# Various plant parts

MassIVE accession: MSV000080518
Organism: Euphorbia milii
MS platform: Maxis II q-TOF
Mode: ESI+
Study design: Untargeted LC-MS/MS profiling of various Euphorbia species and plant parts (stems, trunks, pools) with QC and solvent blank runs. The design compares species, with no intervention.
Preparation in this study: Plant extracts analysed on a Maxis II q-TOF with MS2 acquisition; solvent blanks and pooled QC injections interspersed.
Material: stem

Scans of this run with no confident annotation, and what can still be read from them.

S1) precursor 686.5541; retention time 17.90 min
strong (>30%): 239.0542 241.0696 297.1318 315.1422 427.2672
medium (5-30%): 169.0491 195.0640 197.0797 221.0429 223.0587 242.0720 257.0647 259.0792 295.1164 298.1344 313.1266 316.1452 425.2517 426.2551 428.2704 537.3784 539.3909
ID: Best ion formula, uncertain: C39H76NO8+.
Peaks: m/z 169.0491 C8H9O4+; m/z 195.0640 C10H11O4+; m/z 197.0797 C10H13O4+; m/z 221.0429 C11H9O5+; m/z 223.0587 C11H11O5+; m/z 239.0542 C11H11O6+; m/z 241.0696 C11H13O6+; m/z 257.0647 C11H13O7+; m/z 259.0792 C11H15O7+; m/z 295.1164 C15H19O6+; m/z 297.1318 C15H21O6+; m/z 313.1266 C15H21O7+; m/z 315.1422 C15H23O7+

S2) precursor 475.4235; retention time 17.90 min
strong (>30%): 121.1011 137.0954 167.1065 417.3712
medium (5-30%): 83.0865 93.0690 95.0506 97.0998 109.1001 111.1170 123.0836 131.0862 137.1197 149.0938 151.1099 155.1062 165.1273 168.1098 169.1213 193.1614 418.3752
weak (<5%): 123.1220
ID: Ranked ion formulas (unconfirmed): C30H55N2O2+ (84% of fragment height). Low-mass fragments fit 111.1170 C8H15+, 97.0998 C7H13+, 95.0506 C6H7O+, 83.0865 C6H11+.

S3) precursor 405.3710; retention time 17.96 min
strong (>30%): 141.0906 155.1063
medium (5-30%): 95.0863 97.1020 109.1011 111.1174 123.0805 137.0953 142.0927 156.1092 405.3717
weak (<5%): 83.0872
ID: Ranked ion formulas (unconfirmed): C27H49O2+ (77% of fragment height). If C27H49O2+: assigned ions: 155.1063 C9H15O2+, 141.0906 C8H13O2+, 137.0953 C9H13O+, 123.0805 C8H11O+, 111.1174 C8H15+, 109.1011 C8H13+, 97.1020 C7H13+, 95.0863 C7H11+, 83.0872 C6H11+.

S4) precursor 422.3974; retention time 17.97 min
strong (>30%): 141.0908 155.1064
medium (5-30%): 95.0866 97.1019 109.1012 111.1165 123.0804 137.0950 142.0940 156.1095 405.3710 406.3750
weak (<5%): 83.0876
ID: Ranked ion formulas (unconfirmed): C27H52NO2+ (81% of fragment height). If C27H52NO2+: assigned ions: 405.3710 C27H49O2+, 155.1064 C9H15O2+, 141.0908 C8H13O2+, 137.0950 C9H13O+, 123.0804 C8H11O+, 111.1165 C8H15+, 109.1012 C8H13+, 97.1019 C7H13+, 95.0866 C7H11+. Mass differences fit NH3 to 405.3710.

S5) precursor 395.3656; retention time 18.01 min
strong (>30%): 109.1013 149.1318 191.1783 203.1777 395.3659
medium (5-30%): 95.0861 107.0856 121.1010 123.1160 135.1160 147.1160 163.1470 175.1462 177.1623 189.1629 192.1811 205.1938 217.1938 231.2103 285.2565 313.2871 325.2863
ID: Ranked ion formulas (unconfirmed): C29H47+ (96% of fragment height). If C29H47+: peaks explained: 325.2863 C24H37+, 313.2871 C23H37+, 285.2565 C21H33+, 231.2103 C17H27+, 217.1938 C16H25+, 205.1938 C15H25+, 203.1777 C15H23+, 191.1783 C14H23+, 189.1629 C14H21+, 177.1623 C13H21+, 175.1462 C13H19+, 163.1470 C12H19+, 149.1318 C11H17+, 147.1160 C11H15+, 135.1160 C10H15+, 123.1160 C9H15+, 121.1010 C9H13+, 109.1013 C8H13+, 107.0856 C8H11+, 95.0861 C7H11+.

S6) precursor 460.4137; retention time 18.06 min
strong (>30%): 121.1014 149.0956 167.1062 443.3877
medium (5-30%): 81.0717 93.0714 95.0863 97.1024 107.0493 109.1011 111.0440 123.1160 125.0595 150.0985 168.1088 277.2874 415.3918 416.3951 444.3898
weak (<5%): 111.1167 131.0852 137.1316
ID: Best ion formula, uncertain: C30H54NO2+.
Peaks: m/z 93.0714 C7H9+; m/z 95.0863 C7H11+; m/z 97.1024 C7H13+; m/z 107.0493 C7H7O+; m/z 109.1011 C8H13+; m/z 111.0440 C6H7O2+; m/z 111.1167 C8H15+; m/z 121.1014 C9H13+; m/z 123.1160 C9H15+; m/z 125.0595 C7H9O2+; m/z 131.0852 C10H11+; m/z 137.1316 C10H17+; m/z 149.0956 C10H13O+; m/z 167.1062 C10H15O2+; m/z 277.2874 C20H37+; m/z 415.3918 C29H51O+ loss of CH3NO; m/z 443.3877 C30H51O2+ loss of NH3

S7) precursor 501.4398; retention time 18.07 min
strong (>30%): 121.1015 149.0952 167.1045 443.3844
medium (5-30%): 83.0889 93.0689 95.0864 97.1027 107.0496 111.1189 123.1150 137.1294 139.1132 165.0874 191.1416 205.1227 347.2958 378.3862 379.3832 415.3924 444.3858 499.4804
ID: Best ion formula, uncertain: C32H57N2O2+. This ion alone may not settle the call.
Peaks: m/z 93.0689 C7H9+; m/z 95.0864 C7H11+; m/z 97.1027 C7H13+; m/z 107.0496 C7H7O+; m/z 121.1015 C9H13+; m/z 123.1150 C9H15+; m/z 139.1132 C9H15O+; m/z 149.0952 C10H13O+; m/z 167.1045 C10H15O2+; m/z 191.1416 C13H19O+; m/z 205.1227 C13H17O2+; m/z 347.2958 C23H39O2+; m/z 415.3924 C29H51O+ loss of C3H6N2O; m/z 443.3844 C30H51O2+ loss of C2H6N2

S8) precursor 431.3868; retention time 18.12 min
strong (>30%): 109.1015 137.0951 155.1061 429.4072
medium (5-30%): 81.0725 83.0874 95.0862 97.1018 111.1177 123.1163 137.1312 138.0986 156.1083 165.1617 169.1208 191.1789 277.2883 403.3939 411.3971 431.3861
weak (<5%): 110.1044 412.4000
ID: Best ion formula, uncertain: C29H51O2+.
Peaks: m/z 95.0862 C7H11+; m/z 97.1018 C7H13+; m/z 109.1015 C8H13+; m/z 111.1177 C8H15+; m/z 123.1163 C9H15+; m/z 137.0951 C9H13O+; m/z 137.1312 C10H17+; m/z 155.1061 C9H15O2+; m/z 165.1617 C12H21+; m/z 169.1208 C10H17O2+; m/z 191.1789 C14H23+; m/z 277.2883 C20H37+; m/z 403.3939 C28H51O+ loss of CO; m/z 431.3861 precursor

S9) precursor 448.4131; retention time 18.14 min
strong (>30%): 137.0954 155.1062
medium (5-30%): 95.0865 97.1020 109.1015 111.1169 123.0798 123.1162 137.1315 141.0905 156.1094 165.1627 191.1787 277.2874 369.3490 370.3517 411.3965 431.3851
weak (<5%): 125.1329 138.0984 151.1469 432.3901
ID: Best ion formula, uncertain: C29H54NO2+.
Peaks: m/z 95.0865 C7H11+; m/z 97.1020 C7H13+; m/z 109.1015 C8H13+; m/z 111.1169 C8H15+; m/z 123.0798 C8H11O+; m/z 123.1162 C9H15+; m/z 125.1329 C9H17+; m/z 137.0954 C9H13O+; m/z 137.1315 C10H17+; m/z 141.0905 C8H13O2+; m/z 151.1469 C11H19+; m/z 155.1062 C9H15O2+; m/z 165.1627 C12H21+; m/z 191.1787 C14H23+; m/z 277.2874 C20H37+; m/z 369.3490 C27H45+ loss of C2H9NO2; m/z 431.3851 C29H51O2+ loss of NH3

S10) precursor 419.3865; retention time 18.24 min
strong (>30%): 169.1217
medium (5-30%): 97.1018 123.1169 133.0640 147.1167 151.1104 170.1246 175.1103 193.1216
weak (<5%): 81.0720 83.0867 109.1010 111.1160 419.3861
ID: Best ion formula, uncertain: C28H51O2+.
Structure candidates for C28H50O2 [M+H]+, most likely first: [(Z)-octadec-9-enyl] 3-cyclohexyl-2-methylprop-2-enoate, CCCCCCCCC=CCCCCCCCCOC(=O)C(C)=CC1CCCCC1, p=16%; CCCCCCCCC=CCCCCCCCCOC(=O)C1C(C=C(C)C)C1(C)C (in silico), p=9%; not listed, p=75%
Peaks: m/z 97.1018 C7H13+; m/z 123.1169 C9H15+; m/z 133.0640 C9H9O+; m/z 147.1167 C11H15+; m/z 151.1104 C10H15O+; m/z 169.1217 C10H17O2+; m/z 175.1103 C12H15O+; m/z 193.1216 C12H17O2+; m/z 419.3861 precursor

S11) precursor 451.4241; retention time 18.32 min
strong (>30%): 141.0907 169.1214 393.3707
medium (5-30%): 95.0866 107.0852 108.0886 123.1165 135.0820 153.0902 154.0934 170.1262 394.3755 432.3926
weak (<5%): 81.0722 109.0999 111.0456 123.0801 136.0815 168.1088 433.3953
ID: Ranked ion formulas (unconfirmed): C28H55N2O2+ (74% of fragment height). Low-mass fragments fit 95.0866 C7H11+.

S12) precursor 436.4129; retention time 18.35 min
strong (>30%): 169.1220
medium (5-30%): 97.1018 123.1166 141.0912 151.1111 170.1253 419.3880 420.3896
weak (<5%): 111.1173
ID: Best ion formula, uncertain: C28H54NO2+. This scan alone may not settle the call.
Peaks: m/z 97.1018 C7H13+; m/z 123.1166 C9H15+; m/z 141.0912 C8H13O2+; m/z 151.1111 C10H15O+; m/z 169.1220 C10H17O2+; m/z 419.3880 C28H51O2+ loss of NH3

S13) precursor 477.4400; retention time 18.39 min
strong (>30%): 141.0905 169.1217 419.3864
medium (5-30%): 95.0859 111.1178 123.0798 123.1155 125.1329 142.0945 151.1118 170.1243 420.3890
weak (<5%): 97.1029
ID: Ranked ion formulas (unconfirmed): C30H57N2O2+ (80% of fragment height). Low-mass fragments fit 125.1329 C9H17+, 111.1178 C8H15+, 95.0859 C7H11+.

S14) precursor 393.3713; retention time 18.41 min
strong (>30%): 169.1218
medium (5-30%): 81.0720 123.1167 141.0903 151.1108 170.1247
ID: C26H49O2+; most likely C26H48O2 as [M+H]+. No structure assigned.
Peaks: m/z 123.1167 C9H15+; m/z 141.0903 C8H13O2+; m/z 151.1108 C10H15O+; m/z 169.1218 C10H17O2+

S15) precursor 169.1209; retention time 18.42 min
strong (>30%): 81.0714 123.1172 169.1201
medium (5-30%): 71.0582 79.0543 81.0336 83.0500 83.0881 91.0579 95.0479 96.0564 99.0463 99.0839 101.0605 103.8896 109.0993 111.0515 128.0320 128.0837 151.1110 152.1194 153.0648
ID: C10H17O2+; most likely C10H16O2 as [M+H]+. No structure assigned. This scan alone may not settle the call.
Structure candidates for C10H16O2 [M+H]+, most likely first: Massoia lactone, CCCCCC1CC=CC(=O)O1, p=39%; 3-methyl-2-(3-methylbutyl)-2H-furan-5-one, CC1=CC(=O)OC1CCC(C)C, p=18%; 3-methyl-2-pentyl-2H-furan-5-one, CCCCCC1OC(=O)C=C1C, p=8%; not listed, p=35%
Peaks: m/z 79.0543 C6H7+ loss of C4H10O2; m/z 81.0336 C5H5O+ loss of C5H12O; m/z 81.0714 C6H9+ loss of C4H8O2; m/z 83.0500 C5H7O+ loss of C5H10O; m/z 95.0479 C6H7O+ loss of C4H10O; m/z 101.0605 C5H9O2+ loss of C5H8; m/z 109.0993 C8H13+ loss of C2H4O2; m/z 123.1172 C9H15+ loss of CH2O2; m/z 151.1110 C10H15O+ loss of H2O; m/z 169.1201 precursor

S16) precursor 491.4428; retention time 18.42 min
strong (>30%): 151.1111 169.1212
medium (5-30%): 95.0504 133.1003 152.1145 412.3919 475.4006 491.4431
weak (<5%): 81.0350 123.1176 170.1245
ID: Best ion formula, uncertain: C32H59O3+.
Peaks: m/z 95.0504 C6H7O+; m/z 123.1176 C9H15+; m/z 133.1003 C10H13+; m/z 151.1111 C10H15O+; m/z 169.1212 C10H17O2+; m/z 491.4431 precursor

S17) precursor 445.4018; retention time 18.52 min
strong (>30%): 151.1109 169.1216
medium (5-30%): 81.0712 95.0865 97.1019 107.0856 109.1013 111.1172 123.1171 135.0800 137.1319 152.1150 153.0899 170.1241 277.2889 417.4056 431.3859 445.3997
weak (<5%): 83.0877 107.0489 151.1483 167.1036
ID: Best ion formula, uncertain: C30H53O2+.
Peaks: m/z 81.0712 C6H9+; m/z 95.0865 C7H11+; m/z 97.1019 C7H13+; m/z 107.0856 C8H11+; m/z 109.1013 C8H13+; m/z 111.1172 C8H15+; m/z 123.1171 C9H15+; m/z 135.0800 C9H11O+; m/z 137.1319 C10H17+; m/z 151.1109 C10H15O+; m/z 153.0899 C9H13O2+; m/z 169.1216 C10H17O2+; m/z 277.2889 C20H37+; m/z 417.4056 C29H53O+ loss of CO; m/z 431.3859 C29H51O2+ loss of CH2; m/z 445.3997 precursor

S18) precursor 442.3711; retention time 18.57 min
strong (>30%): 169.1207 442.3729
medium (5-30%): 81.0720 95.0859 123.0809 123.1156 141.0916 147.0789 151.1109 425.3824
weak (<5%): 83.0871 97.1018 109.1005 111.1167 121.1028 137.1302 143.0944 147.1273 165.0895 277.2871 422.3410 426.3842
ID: Low-mass fragments fit 121.1028 C9H13+, 111.1167 C8H15+, 97.1018 C7H13+, 95.0859 C7H11+, 83.0871 C6H11+.

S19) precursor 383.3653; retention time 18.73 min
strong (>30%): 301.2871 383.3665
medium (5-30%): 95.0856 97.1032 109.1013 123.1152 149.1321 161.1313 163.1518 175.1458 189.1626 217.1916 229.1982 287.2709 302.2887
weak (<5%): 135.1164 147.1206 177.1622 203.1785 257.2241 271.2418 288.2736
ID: Best ion formula, uncertain: C28H47+.
Peaks: m/z 95.0856 C7H11+; m/z 109.1013 C8H13+; m/z 123.1152 C9H15+; m/z 135.1164 C10H15+; m/z 149.1321 C11H17+; m/z 161.1313 C12H17+; m/z 175.1458 C13H19+; m/z 177.1622 C13H21+; m/z 189.1626 C14H21+; m/z 203.1785 C15H23+; m/z 257.2241 C19H29+; m/z 271.2418 C20H31+; m/z 287.2709 C21H35+ loss of C7H12; m/z 301.2871 C22H37+ loss of C6H10; m/z 383.3665 precursor

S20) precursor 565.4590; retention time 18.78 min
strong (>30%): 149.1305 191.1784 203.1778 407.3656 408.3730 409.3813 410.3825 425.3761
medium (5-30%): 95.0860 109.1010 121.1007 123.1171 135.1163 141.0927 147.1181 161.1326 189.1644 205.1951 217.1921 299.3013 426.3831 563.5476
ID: Best ion formula, uncertain: C38H61O3+. This ion alone may not settle the call.
Peaks: m/z 95.0860 C7H11+; m/z 109.1010 C8H13+; m/z 121.1007 C9H13+; m/z 123.1171 C9H15+; m/z 135.1163 C10H15+; m/z 141.0927 C8H13O2+; m/z 147.1181 C11H15+; m/z 149.1305 C11H17+; m/z 161.1326 C12H17+; m/z 189.1644 C14H21+; m/z 191.1784 C14H23+; m/z 203.1778 C15H23+; m/z 205.1951 C15H25+; m/z 407.3656 C30H47+; m/z 409.3813 C30H49+; m/z 425.3761 C30H49O+

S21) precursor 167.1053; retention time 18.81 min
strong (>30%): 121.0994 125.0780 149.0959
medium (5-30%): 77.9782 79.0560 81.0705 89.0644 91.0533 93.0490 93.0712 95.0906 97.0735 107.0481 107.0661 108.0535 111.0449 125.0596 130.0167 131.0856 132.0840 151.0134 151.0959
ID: Mass differences fit H2O to 149.0959, C3H6 to 125.0596, CH2O2 to 121.0994. Low-mass fragments fit 93.0712 C7H9+, 81.0705 C6H9+.

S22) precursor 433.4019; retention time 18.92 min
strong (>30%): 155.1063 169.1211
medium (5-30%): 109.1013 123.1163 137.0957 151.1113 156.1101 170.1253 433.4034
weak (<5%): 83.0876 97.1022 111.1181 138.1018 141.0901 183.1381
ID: Ranked ion formulas (unconfirmed): C29H53O2+ (80% of fragment height). If C29H53O2+: fragments: 169.1211 C10H17O2+, 155.1063 C9H15O2+, 151.1113 C10H15O+, 141.0901 C8H13O2+, 137.0957 C9H13O+, 123.1163 C9H15+, 109.1013 C8H13+, 97.1022 C7H13+.
